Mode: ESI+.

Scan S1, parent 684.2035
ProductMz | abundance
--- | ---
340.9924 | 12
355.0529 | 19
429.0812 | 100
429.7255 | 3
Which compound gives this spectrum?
Reads as siloxane background ion. This scan alone may not settle the call. Retention time: 21.9 min.

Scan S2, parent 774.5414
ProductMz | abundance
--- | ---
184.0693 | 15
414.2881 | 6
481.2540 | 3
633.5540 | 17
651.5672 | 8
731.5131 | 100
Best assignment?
Ion formula probably C43H78NNaO7P+. This scan alone may not settle the call. Much of the strong signal is not assigned to this ion. Retention time: 22.0 min.

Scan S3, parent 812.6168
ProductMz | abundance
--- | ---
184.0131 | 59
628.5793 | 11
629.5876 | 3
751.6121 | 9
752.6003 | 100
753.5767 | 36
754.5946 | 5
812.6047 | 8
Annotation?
The ion is C46H87NO8P+. Class: Glycerophospholipids. This scan alone may not settle the call. Retention time: 22.1 min.
Peak assignments: m/z 753.5767 C44H82O7P+ (loss of C2H5NO)

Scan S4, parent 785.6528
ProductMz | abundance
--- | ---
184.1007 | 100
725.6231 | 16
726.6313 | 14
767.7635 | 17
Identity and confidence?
Probably SM 40:2;O2, C45H89N2O6P, as [M+H]+. Retention time: 22.1 min.
Peak assignments: m/z 725.6231 C44H86O5P+ (loss of CH4N2O)

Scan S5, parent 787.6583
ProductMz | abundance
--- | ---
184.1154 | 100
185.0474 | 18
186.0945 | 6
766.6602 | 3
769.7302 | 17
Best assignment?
Ion formula probably C45H90N2O6P+. What was isolated is the M+2 isotope of that ion. Retention time: 22.1 min.

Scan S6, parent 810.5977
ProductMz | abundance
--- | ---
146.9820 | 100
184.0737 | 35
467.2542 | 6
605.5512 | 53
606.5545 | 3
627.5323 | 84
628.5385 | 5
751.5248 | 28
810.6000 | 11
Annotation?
Ion formula probably C44H86NNaO8P+. This scan alone may not settle the call. Retention time: 22.1 min.
Peak assignments: m/z 810.6000 precursor; m/z 751.5248 C41H77NaO8P+ (loss of C3H9N); m/z 467.2542 C23H41NaO6P+; m/z 146.9820 C2H5NaO4P+

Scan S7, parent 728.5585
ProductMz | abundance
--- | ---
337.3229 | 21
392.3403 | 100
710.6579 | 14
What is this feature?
The ion is C41H79NO7P+. Class: Glycerophospholipids. This scan alone may not settle the call. Retention time: 22.2 min.

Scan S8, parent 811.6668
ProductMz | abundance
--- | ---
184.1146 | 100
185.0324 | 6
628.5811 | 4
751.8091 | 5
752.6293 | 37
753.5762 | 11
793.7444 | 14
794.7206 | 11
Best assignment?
Ion formula probably C47H92N2O6P+. This scan alone may not settle the call. Much of the strong signal is not assigned to this ion. Retention time: 22.2 min.

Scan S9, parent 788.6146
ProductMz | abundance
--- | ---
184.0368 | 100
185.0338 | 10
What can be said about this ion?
Probably PC 36:1, C44H86NO8P, as [M+H]+. Retention time: 22.4 min.
Peak assignments: m/z 184.0368 C4H11NO5P+

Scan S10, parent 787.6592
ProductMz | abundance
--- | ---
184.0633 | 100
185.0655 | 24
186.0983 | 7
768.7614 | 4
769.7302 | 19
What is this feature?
Tentatively the lipid SM 40:2;O2 (C45H89N2O6P, [M+H]+). What was isolated is the M+2 isotope of that ion. Retention time: 22.5 min.

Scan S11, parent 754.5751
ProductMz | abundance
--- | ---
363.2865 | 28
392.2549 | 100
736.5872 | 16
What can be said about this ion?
Ion formula probably C43H81NO7P+. Class: Glycerophospholipids. This scan alone may not settle the call. Retention time: 22.5 min.
Peak assignments: m/z 392.2549 C19H39NO5P+

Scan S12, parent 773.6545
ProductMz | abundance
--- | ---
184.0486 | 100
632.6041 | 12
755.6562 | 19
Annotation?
Ion formula probably C44H90N2O6P+. This scan alone may not settle the call. Retention time: 22.5 min.

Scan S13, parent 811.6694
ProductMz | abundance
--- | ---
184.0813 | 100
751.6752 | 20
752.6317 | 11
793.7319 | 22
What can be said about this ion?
Ion formula probably C47H92N2O6P+. This scan alone may not settle the call. Retention time: 22.6 min.

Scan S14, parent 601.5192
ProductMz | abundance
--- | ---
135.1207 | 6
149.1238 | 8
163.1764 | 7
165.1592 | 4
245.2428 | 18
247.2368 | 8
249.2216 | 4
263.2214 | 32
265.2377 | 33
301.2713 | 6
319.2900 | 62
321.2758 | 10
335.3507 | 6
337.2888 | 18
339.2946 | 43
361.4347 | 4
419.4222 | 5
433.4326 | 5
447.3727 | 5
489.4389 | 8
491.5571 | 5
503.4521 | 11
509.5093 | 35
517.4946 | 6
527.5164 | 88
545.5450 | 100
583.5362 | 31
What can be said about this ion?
Ion formula probably C39H69O4+. Retention time: 22.6 min.

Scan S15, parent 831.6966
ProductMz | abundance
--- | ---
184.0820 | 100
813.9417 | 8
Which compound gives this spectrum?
Ion formula probably C47H96N2O7P+. Another ion of the same compound would help confirm this. Retention time: 22.6 min.

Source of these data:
Organism: Homo sapiens
Instrument: LTQ Velos ETD
Study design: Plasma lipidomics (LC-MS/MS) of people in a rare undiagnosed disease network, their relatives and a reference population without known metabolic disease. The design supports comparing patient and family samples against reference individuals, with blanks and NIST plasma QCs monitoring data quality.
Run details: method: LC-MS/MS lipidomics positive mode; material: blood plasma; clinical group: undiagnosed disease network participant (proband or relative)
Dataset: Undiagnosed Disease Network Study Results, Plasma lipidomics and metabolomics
